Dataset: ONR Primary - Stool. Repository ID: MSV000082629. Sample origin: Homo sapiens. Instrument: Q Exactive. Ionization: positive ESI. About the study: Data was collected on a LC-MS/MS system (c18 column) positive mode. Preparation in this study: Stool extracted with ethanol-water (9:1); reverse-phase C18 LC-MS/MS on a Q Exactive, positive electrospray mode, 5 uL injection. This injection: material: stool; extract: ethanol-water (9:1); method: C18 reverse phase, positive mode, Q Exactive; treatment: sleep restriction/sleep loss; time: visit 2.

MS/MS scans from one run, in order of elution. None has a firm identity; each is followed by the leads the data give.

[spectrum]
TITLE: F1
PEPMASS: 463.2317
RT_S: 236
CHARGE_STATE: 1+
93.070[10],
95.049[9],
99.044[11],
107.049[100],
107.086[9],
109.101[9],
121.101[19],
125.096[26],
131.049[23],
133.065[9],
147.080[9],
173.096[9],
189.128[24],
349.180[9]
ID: Likely formula C25H34O8 ([M+H]+, ion C25H35O8+). Estimated probability 0.84.
Annotated peaks: m/z 93.070 C7H9+ | m/z 95.049 C6H7O+ | m/z 99.044 C5H7O2+ | m/z 107.049 C7H7O+ | m/z 107.086 C8H11+ | m/z 109.101 C8H13+ | m/z 121.101 C9H13+ | m/z 125.096 C8H13O+ | m/z 131.049 C9H7O+ | m/z 133.065 C9H9O+ | m/z 147.080 C10H11O+ | m/z 173.096 C12H13O+ | m/z 189.128 C13H17O+ | m/z 349.180 C23H25O3+ loss of C2H10O5

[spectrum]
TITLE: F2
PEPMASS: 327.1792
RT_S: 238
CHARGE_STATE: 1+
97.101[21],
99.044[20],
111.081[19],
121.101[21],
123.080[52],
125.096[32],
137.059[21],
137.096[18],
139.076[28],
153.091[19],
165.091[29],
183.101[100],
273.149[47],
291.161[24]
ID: Likely formula C17H26O6 ([M+H]+, ion C17H27O6+). Estimated probability 0.73.
Annotated peaks: m/z 97.101 C7H13+ | m/z 99.044 C5H7O2+ | m/z 111.081 C7H11O+ | m/z 121.101 C9H13+ | m/z 123.080 C8H11O+ | m/z 125.096 C8H13O+ | m/z 137.059 C8H9O2+ loss of C9H18O4 | m/z 137.096 C9H13O+ loss of C8H14O5 | m/z 139.076 C8H11O2+ loss of C9H16O4 | m/z 153.091 C9H13O2+ loss of C8H14O4 | m/z 165.091 C10H13O2+ loss of C7H14O4 | m/z 183.101 C10H15O3+ loss of C7H12O3 | m/z 273.149 C17H21O3+ loss of 3 H2O

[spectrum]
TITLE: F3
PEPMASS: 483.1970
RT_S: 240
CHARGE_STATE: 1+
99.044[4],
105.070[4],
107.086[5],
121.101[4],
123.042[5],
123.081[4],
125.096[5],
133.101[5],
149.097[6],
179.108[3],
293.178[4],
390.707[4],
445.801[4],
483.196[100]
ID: Tentative composition C25H32NaO8+. Another ion of the same compound would help confirm this. Estimated probability 0.63.
Annotated peaks: m/z 99.044 C5H7O2+ | m/z 105.070 C8H9+ | m/z 107.086 C8H11+ | m/z 121.101 C9H13+ | m/z 123.042 C5H8NaO2+ | m/z 123.081 C8H11O+ | m/z 125.096 C8H13O+ | m/z 133.101 C10H13+ | m/z 149.097 C10H13O+ | m/z 483.196 precursor

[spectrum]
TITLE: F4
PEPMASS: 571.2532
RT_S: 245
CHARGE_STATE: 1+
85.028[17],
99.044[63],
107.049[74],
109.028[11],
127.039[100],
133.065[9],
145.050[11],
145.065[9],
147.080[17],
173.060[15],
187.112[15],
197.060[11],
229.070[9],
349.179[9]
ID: Tentative composition C31H39O10+. Estimated probability 0.61.
Annotated peaks: m/z 85.028 C4H5O2+ | m/z 99.044 C5H7O2+ | m/z 107.049 C7H7O+ | m/z 109.028 C6H5O2+ | m/z 127.039 C6H7O3+ | m/z 133.065 C9H9O+ | m/z 145.050 C6H9O4+ | m/z 145.065 C10H9O+ | m/z 147.080 C10H11O+ | m/z 173.060 C11H9O2+ | m/z 187.112 C13H15O+ | m/z 197.060 C13H9O2+ | m/z 229.070 C10H13O6+ | m/z 349.179 C23H25O3+

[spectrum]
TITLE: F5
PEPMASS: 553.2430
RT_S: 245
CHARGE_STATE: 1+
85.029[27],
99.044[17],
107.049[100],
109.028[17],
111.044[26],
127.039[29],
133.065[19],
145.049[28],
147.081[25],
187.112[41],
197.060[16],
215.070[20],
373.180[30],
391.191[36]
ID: Tentative formulas, best first: C31H37O9+ (score 0.48, explains 100%); C32H41O4S2+ (score 0.09, explains 100%). Precursor loses C6H10O5 to 391.191, C6H12O6 to 373.180. By mass alone: 145.049 C6H9O4+, 127.039 C6H7O3+, 111.044 C6H7O2+, 109.028 C6H5O2+, 107.049 C7H7O+, 99.044 C5H7O2+, 85.029 C4H5O2+.

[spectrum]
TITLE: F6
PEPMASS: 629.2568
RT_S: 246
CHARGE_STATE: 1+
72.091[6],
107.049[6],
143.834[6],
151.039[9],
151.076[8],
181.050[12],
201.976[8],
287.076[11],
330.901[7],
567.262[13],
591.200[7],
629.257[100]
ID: Composition C31H42NaO12+; not identified further. Another ion of the same compound would help confirm this.

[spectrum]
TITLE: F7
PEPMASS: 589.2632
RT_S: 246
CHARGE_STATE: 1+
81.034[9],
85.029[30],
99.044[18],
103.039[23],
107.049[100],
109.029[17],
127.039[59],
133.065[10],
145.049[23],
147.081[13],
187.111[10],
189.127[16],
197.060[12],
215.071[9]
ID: Tentative formulas, best first: C31H41O11+ (score 0.85, explains 98%). Under C31H41O11+: fragment formulas: 215.071 C13H11O3+, 197.060 C13H9O2+, 189.127 C13H17O+, 187.111 C13H15O+, 147.081 C10H11O+, 145.049 C6H9O4+, 133.065 C9H9O+, 127.039 C6H7O3+, 109.029 C6H5O2+, 107.049 C7H7O+, 103.039 C4H7O3+, 99.044 C5H7O2+, 85.029 C4H5O2+, 81.034 C5H5O+.

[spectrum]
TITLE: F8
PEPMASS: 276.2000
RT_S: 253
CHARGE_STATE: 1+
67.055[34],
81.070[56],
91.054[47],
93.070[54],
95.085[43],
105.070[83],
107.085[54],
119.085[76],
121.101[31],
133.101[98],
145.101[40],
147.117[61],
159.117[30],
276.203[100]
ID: By mass alone: 67.055 C5H7+.

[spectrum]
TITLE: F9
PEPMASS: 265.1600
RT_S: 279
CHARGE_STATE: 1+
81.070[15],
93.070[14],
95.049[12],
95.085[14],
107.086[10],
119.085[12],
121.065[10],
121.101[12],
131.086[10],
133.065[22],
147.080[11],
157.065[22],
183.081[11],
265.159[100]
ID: By mass alone: 121.101 C9H13+, 121.065 C8H9O+, 119.085 C9H11+, 107.086 C8H11+, 95.085 C7H11+, 95.049 C6H7O+, 93.070 C7H9+, 81.070 C6H9+.

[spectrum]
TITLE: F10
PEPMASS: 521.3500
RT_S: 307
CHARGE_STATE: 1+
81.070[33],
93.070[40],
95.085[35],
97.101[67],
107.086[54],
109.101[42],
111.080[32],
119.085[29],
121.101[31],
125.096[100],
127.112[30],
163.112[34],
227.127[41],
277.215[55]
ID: Tentative formulas, best first: C27H53O7S+ (score 0.28, explains 100%). By mass alone: 163.112 C11H15O+, 127.112 C8H15O+, 125.096 C8H13O+, 121.101 C9H13+, 119.085 C9H11+, 111.080 C7H11O+, 109.101 C8H13+, 107.086 C8H11+, 97.101 C7H13+, 95.085 C7H11+, 93.070 C7H9+, 81.070 C6H9+.

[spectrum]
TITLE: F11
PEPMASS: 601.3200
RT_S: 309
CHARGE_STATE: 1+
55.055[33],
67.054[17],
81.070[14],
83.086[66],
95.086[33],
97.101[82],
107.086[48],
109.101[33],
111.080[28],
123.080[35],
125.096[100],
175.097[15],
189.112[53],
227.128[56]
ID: Tentative formulas, best first: C30H49O12+ (score 0.67, explains 100%). If right, neutral C30H48O12, [M+H]+. Under C30H49O12+: fragment formulas: 227.128 C12H19O4+, 189.112 C9H17O4+, 175.097 C8H15O4+, 125.096 C8H13O+, 123.080 C8H11O+, 111.080 C7H11O+, 109.101 C8H13+, 107.086 C8H11+, 97.101 C7H13+, 95.086 C7H11+, 83.086 C6H11+, 81.070 C6H9+, 67.054 C5H7+, 55.055 C4H7+.

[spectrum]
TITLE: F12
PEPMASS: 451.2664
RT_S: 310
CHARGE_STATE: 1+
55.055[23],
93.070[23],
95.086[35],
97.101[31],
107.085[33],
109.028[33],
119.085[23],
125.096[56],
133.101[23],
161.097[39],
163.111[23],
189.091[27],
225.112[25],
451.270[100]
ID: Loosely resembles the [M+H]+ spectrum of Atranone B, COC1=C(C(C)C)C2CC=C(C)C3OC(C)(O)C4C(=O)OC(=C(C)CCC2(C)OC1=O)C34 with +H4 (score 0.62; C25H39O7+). By mass alone: 163.111 C11H15O+, 133.101 C10H13+, 125.096 C8H13O+, 119.085 C9H11+, 109.028 C6H5O2+, 107.085 C8H11+, 97.101 C7H13+, 95.086 C7H11+, 93.070 C7H9+, 55.055 C4H7+.

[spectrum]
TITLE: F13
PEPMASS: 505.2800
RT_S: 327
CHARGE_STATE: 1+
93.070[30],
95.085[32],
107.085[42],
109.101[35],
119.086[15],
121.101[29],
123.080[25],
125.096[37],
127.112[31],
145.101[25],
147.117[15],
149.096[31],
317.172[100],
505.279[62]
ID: By mass alone: 149.096 C10H13O+, 147.117 C11H15+, 145.101 C11H13+, 127.112 C8H15O+, 125.096 C8H13O+, 123.080 C8H11O+, 121.101 C9H13+, 119.086 C9H11+, 109.101 C8H13+, 107.085 C8H11+, 95.085 C7H11+, 93.070 C7H9+.

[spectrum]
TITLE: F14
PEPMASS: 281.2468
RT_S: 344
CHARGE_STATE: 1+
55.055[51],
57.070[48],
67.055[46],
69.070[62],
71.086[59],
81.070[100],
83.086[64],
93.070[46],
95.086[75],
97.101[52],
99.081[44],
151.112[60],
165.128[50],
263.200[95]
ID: Composition C18H33O2+; not identified further. Estimated probability 0.99.
Annotated peaks: m/z 55.055 C4H7+ | m/z 57.070 C4H9+ | m/z 67.055 C5H7+ | m/z 69.070 C5H9+ | m/z 71.086 C5H11+ | m/z 81.070 C6H9+ | m/z 83.086 C6H11+ loss of C12H22O2 | m/z 93.070 C7H9+ loss of C11H24O2 | m/z 95.086 C7H11+ loss of C11H22O2 | m/z 97.101 C7H13+ loss of C11H20O2 | m/z 99.081 C6H11O+ loss of C12H22O | m/z 151.112 C10H15O+ loss of C8H18O | m/z 165.128 C11H17O+ loss of C7H16O

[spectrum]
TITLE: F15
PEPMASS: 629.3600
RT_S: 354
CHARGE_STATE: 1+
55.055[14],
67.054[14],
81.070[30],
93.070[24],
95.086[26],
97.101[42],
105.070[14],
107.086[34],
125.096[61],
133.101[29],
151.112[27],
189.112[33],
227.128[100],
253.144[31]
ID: By mass alone: 151.112 C10H15O+, 133.101 C10H13+, 125.096 C8H13O+, 107.086 C8H11+, 105.070 C8H9+, 97.101 C7H13+, 95.086 C7H11+, 93.070 C7H9+, 81.070 C6H9+, 67.054 C5H7+, 55.055 C4H7+.

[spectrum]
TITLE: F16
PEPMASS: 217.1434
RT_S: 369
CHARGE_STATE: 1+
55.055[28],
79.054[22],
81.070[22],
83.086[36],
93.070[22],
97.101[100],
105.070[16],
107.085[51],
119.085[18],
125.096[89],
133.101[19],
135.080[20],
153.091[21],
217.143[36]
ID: Tentatively the lipid MG 8:0;O (C11H22O5, [M+H-H2O]+). Estimated probability 0.68.
Annotated peaks: m/z 55.055 C4H7+ loss of C7H14O4 | m/z 79.054 C6H7+ loss of C5H14O4 | m/z 81.070 C6H9+ loss of C5H12O4 | m/z 83.086 C6H11+ loss of C5H10O4 | m/z 93.070 C7H9+ loss of C4H12O4 | m/z 97.101 C7H13+ loss of C4H8O4 | m/z 105.070 C8H9+ loss of C3H12O4 | m/z 107.085 C8H11+ loss of C3H10O4 | m/z 119.085 C9H11+ loss of C2H10O4 | m/z 125.096 C8H13O+ loss of C3H8O3 | m/z 133.101 C10H13+ loss of CH8O4 | m/z 135.080 C9H11O+ loss of C2H10O3 | m/z 153.091 C9H13O2+ loss of C2H8O2 | m/z 217.143 precursor

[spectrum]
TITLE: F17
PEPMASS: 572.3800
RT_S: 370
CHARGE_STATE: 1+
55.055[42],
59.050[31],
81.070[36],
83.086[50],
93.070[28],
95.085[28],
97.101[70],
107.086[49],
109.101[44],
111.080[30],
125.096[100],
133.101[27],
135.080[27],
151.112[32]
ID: Tentative composition C30H54NO9+. The call may need more than this one scan. Estimated probability 0.65.
Annotated peaks: m/z 55.055 C4H7+ | m/z 59.050 C3H7O+ | m/z 81.070 C6H9+ | m/z 83.086 C6H11+ | m/z 93.070 C7H9+ | m/z 95.085 C7H11+ | m/z 97.101 C7H13+ | m/z 107.086 C8H11+ | m/z 109.101 C8H13+ | m/z 111.080 C7H11O+ | m/z 125.096 C8H13O+ | m/z 133.101 C10H13+ | m/z 135.080 C9H11O+ | m/z 151.112 C10H15O+

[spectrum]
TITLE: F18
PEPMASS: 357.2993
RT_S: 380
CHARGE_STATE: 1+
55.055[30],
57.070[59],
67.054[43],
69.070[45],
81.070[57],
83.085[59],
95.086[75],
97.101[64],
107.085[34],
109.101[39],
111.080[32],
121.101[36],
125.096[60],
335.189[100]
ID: Composition C21H41O4+; not identified further. Likely class: Glycerolipids. Estimated probability 1.00.
Annotated peaks: m/z 55.055 C4H7+ | m/z 57.070 C4H9+ | m/z 67.054 C5H7+ | m/z 69.070 C5H9+ | m/z 81.070 C6H9+ | m/z 83.085 C6H11+ | m/z 95.086 C7H11+ | m/z 97.101 C7H13+ | m/z 107.085 C8H11+ | m/z 109.101 C8H13+ | m/z 111.080 C7H11O+ | m/z 121.101 C9H13+ | m/z 125.096 C8H13O+

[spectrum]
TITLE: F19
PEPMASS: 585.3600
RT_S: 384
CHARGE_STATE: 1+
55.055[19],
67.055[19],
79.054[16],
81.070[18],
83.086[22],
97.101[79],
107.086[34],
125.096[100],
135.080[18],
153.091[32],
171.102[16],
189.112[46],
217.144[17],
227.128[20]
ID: Tentative composition C31H53O10+. Another ion of the same compound would help confirm this. Estimated probability 0.63.
Annotated peaks: m/z 55.055 C4H7+ | m/z 67.055 C5H7+ | m/z 79.054 C6H7+ | m/z 81.070 C6H9+ | m/z 83.086 C6H11+ | m/z 97.101 C7H13+ | m/z 107.086 C8H11+ | m/z 125.096 C8H13O+ | m/z 135.080 C9H11O+ | m/z 153.091 C9H13O2+ | m/z 171.102 C9H15O3+ | m/z 189.112 C9H17O4+ | m/z 217.144 C11H21O4+ | m/z 227.128 C12H19O4+

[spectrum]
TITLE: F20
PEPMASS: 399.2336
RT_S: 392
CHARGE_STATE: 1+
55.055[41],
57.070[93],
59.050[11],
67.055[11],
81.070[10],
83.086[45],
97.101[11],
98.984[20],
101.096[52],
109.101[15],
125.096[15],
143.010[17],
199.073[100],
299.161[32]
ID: By mass alone: 125.096 C8H13O+, 109.101 C8H13+, 101.096 C6H13O+, 97.101 C7H13+, 83.086 C6H11+, 81.070 C6H9+, 67.055 C5H7+, 59.050 C3H7O+, 57.070 C4H9+, 55.055 C4H7+.

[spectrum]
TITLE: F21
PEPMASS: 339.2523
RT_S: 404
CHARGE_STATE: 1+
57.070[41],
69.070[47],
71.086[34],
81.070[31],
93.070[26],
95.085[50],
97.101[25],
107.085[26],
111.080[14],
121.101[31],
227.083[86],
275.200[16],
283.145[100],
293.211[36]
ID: Likely formula C20H34O4 ([M+H]+, ion C20H35O4+). Estimated probability 0.80.
Annotated peaks: m/z 57.070 C4H9+ | m/z 69.070 C5H9+ | m/z 71.086 C5H11+ | m/z 81.070 C6H9+ | m/z 93.070 C7H9+ | m/z 95.085 C7H11+ | m/z 97.101 C7H13+ | m/z 107.085 C8H11+ | m/z 111.080 C7H11O+ | m/z 121.101 C9H13+ | m/z 275.200 C18H27O2+ loss of C2H8O2 | m/z 293.211 C18H29O3+ loss of C2H6O

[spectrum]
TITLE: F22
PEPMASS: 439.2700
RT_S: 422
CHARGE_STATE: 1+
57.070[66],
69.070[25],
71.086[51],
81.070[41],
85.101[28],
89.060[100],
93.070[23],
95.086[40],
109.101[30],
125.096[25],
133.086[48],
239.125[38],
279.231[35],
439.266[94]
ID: By mass alone: 133.086 C6H13O3+, 125.096 C8H13O+, 109.101 C8H13+, 95.086 C7H11+, 93.070 C7H9+, 89.060 C4H9O2+, 85.101 C6H13+, 81.070 C6H9+, 71.086 C5H11+, 69.070 C5H9+, 57.070 C4H9+. Possible markers: 133.086 (polyethylene glycol unit), 89.060 (polyethylene glycol unit).

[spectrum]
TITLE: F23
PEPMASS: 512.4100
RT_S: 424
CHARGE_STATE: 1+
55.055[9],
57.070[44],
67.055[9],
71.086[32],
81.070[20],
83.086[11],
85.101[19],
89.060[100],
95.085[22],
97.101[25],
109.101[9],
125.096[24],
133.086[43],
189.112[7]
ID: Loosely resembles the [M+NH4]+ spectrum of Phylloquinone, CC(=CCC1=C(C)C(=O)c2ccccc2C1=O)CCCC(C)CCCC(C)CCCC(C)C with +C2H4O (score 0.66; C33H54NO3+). By mass alone: 133.086 C6H13O3+, 125.096 C8H13O+, 109.101 C8H13+, 97.101 C7H13+, 95.085 C7H11+, 89.060 C4H9O2+, 85.101 C6H13+, 83.086 C6H11+, 81.070 C6H9+, 71.086 C5H11+, 67.055 C5H7+, 57.070 C4H9+, 55.055 C4H7+. Possible markers: 133.086 (polyethylene glycol unit), 89.060 (polyethylene glycol unit).

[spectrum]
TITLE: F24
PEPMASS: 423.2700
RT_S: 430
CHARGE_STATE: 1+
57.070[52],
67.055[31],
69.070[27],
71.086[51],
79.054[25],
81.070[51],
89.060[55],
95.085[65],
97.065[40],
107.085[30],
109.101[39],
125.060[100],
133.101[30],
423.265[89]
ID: Tentative formulas, best first: C19H39N2O8+ (score 0.21, explains 100%). By mass alone: 133.101 C10H13+, 125.060 C7H9O2+, 109.101 C8H13+, 107.085 C8H11+, 97.065 C6H9O+, 95.085 C7H11+, 89.060 C4H9O2+, 81.070 C6H9+, 79.054 C6H7+, 71.086 C5H11+, 69.070 C5H9+, 67.055 C5H7+, 57.070 C4H9+. Possible markers: 89.060 (polyethylene glycol unit).

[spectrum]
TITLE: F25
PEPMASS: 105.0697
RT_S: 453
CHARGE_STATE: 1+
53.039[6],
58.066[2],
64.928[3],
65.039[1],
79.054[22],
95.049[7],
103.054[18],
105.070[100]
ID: Composition C8H9+; not identified further.

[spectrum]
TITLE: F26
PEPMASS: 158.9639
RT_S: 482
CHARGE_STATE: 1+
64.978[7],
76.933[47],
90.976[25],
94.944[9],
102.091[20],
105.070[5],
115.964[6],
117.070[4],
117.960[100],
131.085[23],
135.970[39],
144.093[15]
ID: Likely inorganic or metal-containing ion. Estimated probability 0.80.

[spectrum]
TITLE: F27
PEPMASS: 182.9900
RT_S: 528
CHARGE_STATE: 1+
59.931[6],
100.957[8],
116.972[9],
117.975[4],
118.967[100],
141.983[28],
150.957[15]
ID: Likely inorganic or metal-containing ion. Estimated probability 0.80.
